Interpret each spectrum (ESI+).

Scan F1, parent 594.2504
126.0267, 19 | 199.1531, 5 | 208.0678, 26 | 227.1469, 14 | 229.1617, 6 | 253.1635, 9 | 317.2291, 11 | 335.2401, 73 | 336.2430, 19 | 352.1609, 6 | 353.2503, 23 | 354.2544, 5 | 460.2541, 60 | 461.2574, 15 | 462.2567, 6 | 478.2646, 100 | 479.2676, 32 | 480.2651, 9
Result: Likely formula C26H43NO10S2 ([M+H]+, ion C26H44NO10S2+). Class: Steroids and steroid derivatives. RT = 4.1 min.
Peak formulas, by exact mass: 199.1531: C12H23S+; 227.1469: C13H23OS+; 253.1635: C15H25OS+

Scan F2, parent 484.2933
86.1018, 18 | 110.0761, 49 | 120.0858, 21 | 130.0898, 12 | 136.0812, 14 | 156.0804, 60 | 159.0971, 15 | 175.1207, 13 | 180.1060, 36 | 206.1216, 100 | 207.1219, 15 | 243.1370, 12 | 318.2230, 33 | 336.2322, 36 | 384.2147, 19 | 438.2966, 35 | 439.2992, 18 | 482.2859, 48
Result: Unassigned. RT = 4.0 min

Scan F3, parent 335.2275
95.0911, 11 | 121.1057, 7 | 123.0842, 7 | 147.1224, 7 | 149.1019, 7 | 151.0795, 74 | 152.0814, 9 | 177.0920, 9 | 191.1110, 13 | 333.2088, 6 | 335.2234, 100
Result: Candidate ion formulas, none certain: C17H35O4S+ (66% of fragment height). RT = 6.1 min

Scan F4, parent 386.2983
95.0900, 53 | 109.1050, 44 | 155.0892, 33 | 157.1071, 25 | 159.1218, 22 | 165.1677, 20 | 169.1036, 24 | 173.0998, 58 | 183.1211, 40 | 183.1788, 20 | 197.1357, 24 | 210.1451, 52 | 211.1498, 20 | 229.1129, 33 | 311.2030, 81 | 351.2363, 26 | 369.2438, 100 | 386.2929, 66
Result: Not annotated. RT = 5.6 min

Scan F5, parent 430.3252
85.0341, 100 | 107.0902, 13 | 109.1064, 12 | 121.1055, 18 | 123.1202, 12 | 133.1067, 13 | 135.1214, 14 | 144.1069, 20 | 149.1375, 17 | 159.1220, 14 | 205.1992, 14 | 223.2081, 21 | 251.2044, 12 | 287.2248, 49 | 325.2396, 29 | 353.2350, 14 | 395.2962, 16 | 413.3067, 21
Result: Unknown. RT = 5.4 min

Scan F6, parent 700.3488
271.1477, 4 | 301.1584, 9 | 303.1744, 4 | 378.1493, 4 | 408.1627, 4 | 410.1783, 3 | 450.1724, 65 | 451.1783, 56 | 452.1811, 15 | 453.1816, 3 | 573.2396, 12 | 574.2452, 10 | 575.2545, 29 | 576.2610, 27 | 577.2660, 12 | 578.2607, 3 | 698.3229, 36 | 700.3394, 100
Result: No confident match or formula. RT = 4.4 min

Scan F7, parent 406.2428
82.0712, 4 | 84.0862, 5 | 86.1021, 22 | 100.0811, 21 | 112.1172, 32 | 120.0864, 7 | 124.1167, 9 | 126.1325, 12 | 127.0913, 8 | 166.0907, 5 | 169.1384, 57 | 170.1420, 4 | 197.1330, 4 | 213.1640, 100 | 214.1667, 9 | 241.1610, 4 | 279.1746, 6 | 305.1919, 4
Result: Ion formula probably C17H37NNaO8+. Another ion of the same compound would help confirm this. Much of the strong signal is not assigned to this ion. RT = 4.2 min

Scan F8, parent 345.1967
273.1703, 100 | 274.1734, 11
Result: Candidate ion formulas, none certain: C15H29N4O3S+ (82% of fragment height). RT = 4.1 min

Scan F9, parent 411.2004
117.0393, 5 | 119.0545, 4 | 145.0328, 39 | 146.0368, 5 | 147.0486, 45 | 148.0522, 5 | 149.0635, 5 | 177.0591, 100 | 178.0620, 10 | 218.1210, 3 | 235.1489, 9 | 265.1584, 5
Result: Candidate ion formulas, none certain: C17H35N2O5S2+ (95% of fragment height). RT = 4.3 min

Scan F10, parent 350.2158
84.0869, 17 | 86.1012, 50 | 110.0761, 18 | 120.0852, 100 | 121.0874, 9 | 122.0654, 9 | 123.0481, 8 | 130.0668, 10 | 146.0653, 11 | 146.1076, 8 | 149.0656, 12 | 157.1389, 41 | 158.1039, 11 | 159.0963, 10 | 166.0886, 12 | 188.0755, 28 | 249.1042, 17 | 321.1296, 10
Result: Ion formula probably C20H32NO2S+. This scan alone may not settle the call. Much of the strong signal is not assigned to this ion. RT = 3.7 min

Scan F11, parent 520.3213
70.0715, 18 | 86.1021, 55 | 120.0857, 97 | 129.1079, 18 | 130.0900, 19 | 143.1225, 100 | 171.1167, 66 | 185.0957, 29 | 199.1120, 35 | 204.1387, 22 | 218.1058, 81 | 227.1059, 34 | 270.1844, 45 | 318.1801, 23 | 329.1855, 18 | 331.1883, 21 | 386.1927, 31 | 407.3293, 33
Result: Unassigned. RT = 3.9 min

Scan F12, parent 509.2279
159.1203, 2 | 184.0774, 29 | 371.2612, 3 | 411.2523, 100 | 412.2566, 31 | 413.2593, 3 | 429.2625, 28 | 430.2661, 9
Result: Losses from the precursor: HPO3 to 429.2625, H3PO4 to 411.2523. RT = 4.8 min

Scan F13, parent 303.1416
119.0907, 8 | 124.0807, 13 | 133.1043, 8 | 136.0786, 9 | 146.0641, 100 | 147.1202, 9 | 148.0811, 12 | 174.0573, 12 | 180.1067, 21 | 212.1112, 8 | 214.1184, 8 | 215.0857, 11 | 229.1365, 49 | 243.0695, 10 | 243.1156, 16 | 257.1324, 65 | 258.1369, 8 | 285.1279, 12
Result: Ion formula probably C13H23N2O4S+. This scan alone may not settle the call. RT = 4.2 min.
Peak formulas, by exact mass: 119.0907: C6H15S+; 133.1043: C7H17S+; 136.0786: C5H14NOS+; 146.0641: C6H12NOS+; 147.1202: C8H19S+; 148.0811: C6H14NOS+; 174.0573: C10H8NO2+; 180.1067: C7H18NO2S+; 212.1112: C11H18NOS+ loss of C2H5NO3; 215.0857: C9H15N2O2S+ loss of C4H8O2; 229.1365: C11H21N2OS+ loss of C2H2O3; 243.0695: C11H15O4S+ loss of C2H8N2; 243.1156: C11H19N2O2S+ loss of C2H4O2; 257.1324: C12H21N2O2S+ loss of CH2O2; 285.1279: C13H21N2O3S+ loss of H2O

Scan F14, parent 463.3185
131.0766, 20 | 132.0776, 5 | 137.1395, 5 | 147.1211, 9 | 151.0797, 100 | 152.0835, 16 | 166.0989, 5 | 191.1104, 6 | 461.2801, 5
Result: Ion formula probably C29H44NaO3+. Much of the strong signal is not assigned to this ion. RT = 7.2 min

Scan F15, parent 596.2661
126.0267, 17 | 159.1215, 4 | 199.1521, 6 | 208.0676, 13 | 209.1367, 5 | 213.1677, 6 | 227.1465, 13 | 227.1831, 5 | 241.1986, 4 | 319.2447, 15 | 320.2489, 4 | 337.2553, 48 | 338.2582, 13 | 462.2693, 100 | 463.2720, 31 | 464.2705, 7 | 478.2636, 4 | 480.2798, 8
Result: Tentatively 3-Sulfocholyltaurine, CC(CCC(=O)NCCS(=O)(=O)O)C1CCC2C3C(O)CC4CC(OS(=O)(=O)O)CCC4(C)C3CC(O)C12C or a related isomer (C26H45NO10S2, [M+H]+). Class: Steroids and steroid derivatives. RT = 4.2 min.
Peak formulas, by exact mass: 159.1215: C9H19S+; 199.1521: C12H23S+; 209.1367: C13H21S+; 213.1677: C13H25S+; 227.1831: C14H27S+
Possible structures for C26H45NO10S2 [M+H]+ (probability): 3-Sulfocholyltaurine, CC(CCC(=O)NCCS(=O)(=O)O)C1CCC2C3C(O)CC4CC(OS(=O)(=O)O)CCC4(C)C3CC(O)C12C 40%; CC(CCC(=O)NCCS(=O)(=O)O)C1CCC2C3C(OS(=O)(=O)O)CC4CC(O)CCC4(C)C3CC(O)C12C 13%; CC(CCC(=O)NCCS(=O)(=O)O)C1CCC2C3C(OS(=O)(=O)O)C(O)C4CC(O)CCC4(C)C3CCC12C 6%; something else 41%

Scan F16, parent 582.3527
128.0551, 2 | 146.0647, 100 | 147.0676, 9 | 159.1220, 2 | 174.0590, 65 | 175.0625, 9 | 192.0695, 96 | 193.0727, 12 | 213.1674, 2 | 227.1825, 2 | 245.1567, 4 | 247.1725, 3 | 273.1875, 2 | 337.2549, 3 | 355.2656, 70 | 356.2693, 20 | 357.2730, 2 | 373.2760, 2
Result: Ion formula probably C30H50N3O6S+. The selected precursor is its M+2 isotope peak. RT = 6.3 min

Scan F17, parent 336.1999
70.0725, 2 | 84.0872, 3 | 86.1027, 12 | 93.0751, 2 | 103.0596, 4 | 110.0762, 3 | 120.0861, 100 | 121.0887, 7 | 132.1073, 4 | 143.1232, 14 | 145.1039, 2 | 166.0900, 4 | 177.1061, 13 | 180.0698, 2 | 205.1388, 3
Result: Candidate ion formulas, none certain: C19H30NO2S+ (38% of fragment height). RT = 3.7 min

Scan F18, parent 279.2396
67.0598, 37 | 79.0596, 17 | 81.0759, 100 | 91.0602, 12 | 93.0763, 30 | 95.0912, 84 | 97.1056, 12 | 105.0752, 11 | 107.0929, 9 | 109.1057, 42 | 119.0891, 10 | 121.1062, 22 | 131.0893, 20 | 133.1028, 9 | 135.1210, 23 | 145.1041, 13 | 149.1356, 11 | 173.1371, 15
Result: No annotation. RT = 6.7 min

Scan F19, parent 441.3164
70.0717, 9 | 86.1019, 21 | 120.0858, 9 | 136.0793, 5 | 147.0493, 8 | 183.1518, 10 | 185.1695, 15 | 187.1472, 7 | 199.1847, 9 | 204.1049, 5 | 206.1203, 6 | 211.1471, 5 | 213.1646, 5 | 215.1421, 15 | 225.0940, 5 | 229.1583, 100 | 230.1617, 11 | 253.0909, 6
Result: Candidate ion formulas, none certain: C24H45N2O3S+ (66% of fragment height). RT = 3.8 min

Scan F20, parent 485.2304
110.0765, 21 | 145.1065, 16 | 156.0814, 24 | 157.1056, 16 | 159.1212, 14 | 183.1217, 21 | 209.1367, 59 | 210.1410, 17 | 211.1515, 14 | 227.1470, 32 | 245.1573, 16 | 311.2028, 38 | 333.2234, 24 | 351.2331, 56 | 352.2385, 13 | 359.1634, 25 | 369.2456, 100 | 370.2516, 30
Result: Ion formula probably C24H38O8P+. Much of the strong signal is not assigned to this ion. RT = 4.6 min

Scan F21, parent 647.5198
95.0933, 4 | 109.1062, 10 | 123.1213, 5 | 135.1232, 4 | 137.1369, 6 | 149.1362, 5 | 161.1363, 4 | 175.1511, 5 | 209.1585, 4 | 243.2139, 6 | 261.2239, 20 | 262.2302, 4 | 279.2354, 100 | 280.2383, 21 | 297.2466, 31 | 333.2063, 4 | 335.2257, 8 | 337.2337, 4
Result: Ion formula probably C36H71O9+. RT = 6.4 min.
Peak formulas, by exact mass: 243.2139: C18H27+; 261.2239: C18H29O+; 279.2354: C18H31O2+; 297.2466: C18H33O3+; 335.2257: C20H31O4+

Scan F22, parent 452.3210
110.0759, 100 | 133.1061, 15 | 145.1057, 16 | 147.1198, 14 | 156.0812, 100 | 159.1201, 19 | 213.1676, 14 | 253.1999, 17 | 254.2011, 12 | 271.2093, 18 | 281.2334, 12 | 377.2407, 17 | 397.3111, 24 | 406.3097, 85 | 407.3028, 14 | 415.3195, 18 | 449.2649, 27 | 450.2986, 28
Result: Losses from the precursor: CH3NO to 407.3028. RT = 4.6 min

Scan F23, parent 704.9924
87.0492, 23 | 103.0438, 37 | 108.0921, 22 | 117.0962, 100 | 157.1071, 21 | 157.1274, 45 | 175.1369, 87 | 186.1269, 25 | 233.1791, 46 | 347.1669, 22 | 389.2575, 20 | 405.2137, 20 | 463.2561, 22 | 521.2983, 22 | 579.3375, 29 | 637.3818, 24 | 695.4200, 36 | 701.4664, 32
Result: No confident match or formula. RT = 8.2 min

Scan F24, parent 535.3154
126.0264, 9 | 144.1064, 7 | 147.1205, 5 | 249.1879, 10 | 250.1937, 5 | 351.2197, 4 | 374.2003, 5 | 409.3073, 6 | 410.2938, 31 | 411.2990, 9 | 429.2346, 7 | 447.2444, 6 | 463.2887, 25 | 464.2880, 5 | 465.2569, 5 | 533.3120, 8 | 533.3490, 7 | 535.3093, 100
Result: No annotation. RT = 4.7 min

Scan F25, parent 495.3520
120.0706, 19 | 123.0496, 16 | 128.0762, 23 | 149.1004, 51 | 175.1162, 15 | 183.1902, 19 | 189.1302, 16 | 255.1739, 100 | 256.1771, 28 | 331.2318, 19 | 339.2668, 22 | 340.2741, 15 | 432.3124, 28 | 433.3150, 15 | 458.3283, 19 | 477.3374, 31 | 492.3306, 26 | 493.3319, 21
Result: Ion formula probably C28H48NO6+. The selected precursor is its M+1 isotope peak. RT = 5.6 min

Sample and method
Species: Mus musculus
Mass spectrometer: impact
Material: feces
Infection phase: post
Method: LC-MS C18 positive ESI, maXis Impact
Extract: 50% methanol
Health: Chagas disease (infected)
Latitude and longitude as deposited: 32.84 N, 117.26 W
Time: day 17 post-infection
Treatment: Trypanosoma cruzi infection (CL+Luc)
Keywords: Chagas, fecal, Trypanosoma cruzi
MassIVE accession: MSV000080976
